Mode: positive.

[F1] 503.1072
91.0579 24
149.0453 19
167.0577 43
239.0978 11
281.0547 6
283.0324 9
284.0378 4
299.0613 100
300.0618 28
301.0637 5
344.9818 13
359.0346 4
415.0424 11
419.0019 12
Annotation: Reads as siloxane background ion. It comes off at 18 s.

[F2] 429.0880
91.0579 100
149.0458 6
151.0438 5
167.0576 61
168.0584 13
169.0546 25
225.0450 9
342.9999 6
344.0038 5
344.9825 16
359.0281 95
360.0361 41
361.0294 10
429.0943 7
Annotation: Reads as siloxane background ion. It comes off at 18 s.

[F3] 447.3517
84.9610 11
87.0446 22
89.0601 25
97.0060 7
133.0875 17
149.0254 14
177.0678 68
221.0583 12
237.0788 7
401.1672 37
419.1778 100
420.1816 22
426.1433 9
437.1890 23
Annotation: Fragments with one fitting formula: 89.0601 C4H9O2+, 87.0446 C4H7O2+. Commonly read as 89.0601 (polyethylene glycol unit), though other structures fit. It comes off at 30 s.

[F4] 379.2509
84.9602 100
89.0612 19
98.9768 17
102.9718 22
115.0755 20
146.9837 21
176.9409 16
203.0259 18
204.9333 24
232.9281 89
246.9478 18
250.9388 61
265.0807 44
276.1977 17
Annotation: Fragments with one fitting formula: 115.0755 C6H11O2+. It comes off at 29 s.

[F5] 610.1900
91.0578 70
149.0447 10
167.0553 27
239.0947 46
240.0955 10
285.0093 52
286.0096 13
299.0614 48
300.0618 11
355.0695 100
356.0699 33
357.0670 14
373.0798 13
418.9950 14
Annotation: Reads as siloxane background ion. It comes off at 32 s.

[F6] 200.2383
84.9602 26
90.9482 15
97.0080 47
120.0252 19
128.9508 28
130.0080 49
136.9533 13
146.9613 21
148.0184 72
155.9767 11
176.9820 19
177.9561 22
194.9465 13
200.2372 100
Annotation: Reads as inorganic or metal-containing ion. A better scan would help confirm this. It comes off at 31 s.

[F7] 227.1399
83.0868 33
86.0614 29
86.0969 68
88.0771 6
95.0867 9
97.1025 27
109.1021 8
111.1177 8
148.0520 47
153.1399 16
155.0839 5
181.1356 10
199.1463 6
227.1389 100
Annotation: C11H19N2O3+; most likely C11H18N2O3 as [M+H]+. No structure assigned. Class: Carboxylic acids and derivatives. It comes off at 19 s.
Assigned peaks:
- 86.0969 C5H12N+
- 109.1021 C8H13+
- 111.1177 C8H15+
- 148.0520 C9H8O2+•
- 227.1389 C11H19N2O3+ (precursor)

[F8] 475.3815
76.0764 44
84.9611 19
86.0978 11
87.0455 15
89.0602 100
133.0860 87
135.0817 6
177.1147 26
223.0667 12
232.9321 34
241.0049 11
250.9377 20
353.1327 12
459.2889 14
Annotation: Reads as siloxane background ion. A better scan would help confirm this. It comes off at 30 s.

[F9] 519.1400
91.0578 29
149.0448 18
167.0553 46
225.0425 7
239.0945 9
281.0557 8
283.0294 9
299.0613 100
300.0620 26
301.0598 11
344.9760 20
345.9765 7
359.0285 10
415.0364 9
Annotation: Reads as siloxane background ion. It comes off at 21 s.

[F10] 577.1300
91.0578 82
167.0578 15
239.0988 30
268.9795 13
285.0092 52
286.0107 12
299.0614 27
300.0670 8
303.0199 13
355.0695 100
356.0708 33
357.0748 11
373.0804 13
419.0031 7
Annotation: Reads as siloxane background ion. It comes off at 27 s.

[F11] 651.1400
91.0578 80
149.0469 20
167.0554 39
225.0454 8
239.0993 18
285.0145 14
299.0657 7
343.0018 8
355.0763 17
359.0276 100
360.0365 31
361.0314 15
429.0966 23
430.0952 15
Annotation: Reads as siloxane background ion. It comes off at 23 s.

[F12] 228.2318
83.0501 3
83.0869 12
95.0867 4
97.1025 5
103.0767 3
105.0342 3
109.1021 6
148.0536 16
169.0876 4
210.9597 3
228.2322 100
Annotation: Ion formula probably C14H30NO+. It comes off at 19 s.

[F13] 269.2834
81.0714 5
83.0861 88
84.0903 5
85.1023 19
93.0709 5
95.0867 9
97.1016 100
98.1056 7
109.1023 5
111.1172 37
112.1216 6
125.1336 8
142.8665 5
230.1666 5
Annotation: Ion formula probably C18H37O+. The call may need more than this one scan. It comes off at 17 s.
Assigned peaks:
- 83.0861 C6H11+
- 97.1016 C7H13+
- 109.1023 C8H13+
- 111.1172 C8H15+
- 125.1336 C9H17+

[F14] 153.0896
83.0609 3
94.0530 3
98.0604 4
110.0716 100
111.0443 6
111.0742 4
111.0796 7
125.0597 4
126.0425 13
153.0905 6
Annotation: C9H13O2+; most likely C9H12O2 as [M+H]+. No structure assigned. It comes off at 23 s.

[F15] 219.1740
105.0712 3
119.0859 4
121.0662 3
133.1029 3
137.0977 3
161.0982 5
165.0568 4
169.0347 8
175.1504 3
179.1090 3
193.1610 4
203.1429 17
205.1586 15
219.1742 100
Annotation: Ion formula probably C15H23O+. It comes off at 21 s.

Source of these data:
Study organism: Homo sapiens
MS platform: Q Exactive
Preparation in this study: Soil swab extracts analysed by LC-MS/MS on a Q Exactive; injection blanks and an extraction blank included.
This injection: setting: pine forest; material: soil beneath corpse left hip; health: pre rupture; time: 2 days since placement; treatment: corpse decomposition
Data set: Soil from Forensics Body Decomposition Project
Tags: Corpse, Swab, Decomposition
Repository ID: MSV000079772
